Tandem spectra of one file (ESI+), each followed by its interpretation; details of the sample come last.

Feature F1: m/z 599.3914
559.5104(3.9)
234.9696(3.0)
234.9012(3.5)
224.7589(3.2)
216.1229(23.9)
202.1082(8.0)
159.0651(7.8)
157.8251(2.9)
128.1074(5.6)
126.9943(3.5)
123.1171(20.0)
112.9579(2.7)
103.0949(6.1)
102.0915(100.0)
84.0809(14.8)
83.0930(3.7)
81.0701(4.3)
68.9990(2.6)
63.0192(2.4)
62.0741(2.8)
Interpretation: Low-mass fragments fit 128.1074 C7H14NO+, 123.1171 C9H15+, 102.0915 C5H12NO+, 84.0809 C5H10N+. Formula candidates: C31H55N2O9+ (63% of fragment height). Observed at 2.5 min.

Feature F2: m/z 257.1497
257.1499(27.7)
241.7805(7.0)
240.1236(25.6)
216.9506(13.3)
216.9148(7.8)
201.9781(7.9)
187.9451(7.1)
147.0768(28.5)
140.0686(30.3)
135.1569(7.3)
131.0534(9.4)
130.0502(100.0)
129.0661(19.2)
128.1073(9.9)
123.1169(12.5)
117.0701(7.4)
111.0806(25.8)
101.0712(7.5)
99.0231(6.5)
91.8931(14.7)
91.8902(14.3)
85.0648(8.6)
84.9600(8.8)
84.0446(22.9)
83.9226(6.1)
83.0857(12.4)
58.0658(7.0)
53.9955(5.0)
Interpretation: Losses from the precursor: NH3 to 240.1236. Ion C12H21N2O4+, likely [M+H]+ of C12H20N2O4; structure open. Class: Carboxylic acids and derivatives. Observed at 2.6 min.

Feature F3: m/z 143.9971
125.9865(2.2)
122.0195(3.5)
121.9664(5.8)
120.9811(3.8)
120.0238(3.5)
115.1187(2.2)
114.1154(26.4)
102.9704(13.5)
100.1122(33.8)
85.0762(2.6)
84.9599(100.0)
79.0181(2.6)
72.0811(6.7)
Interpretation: No confident match or formula. Observed at 2.6 min.

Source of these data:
Source: Homo sapiens
Acquired on: Q Exactive
Material: serum
Study: U19 T1000 Serum Untargeted Metabolomics
Keywords: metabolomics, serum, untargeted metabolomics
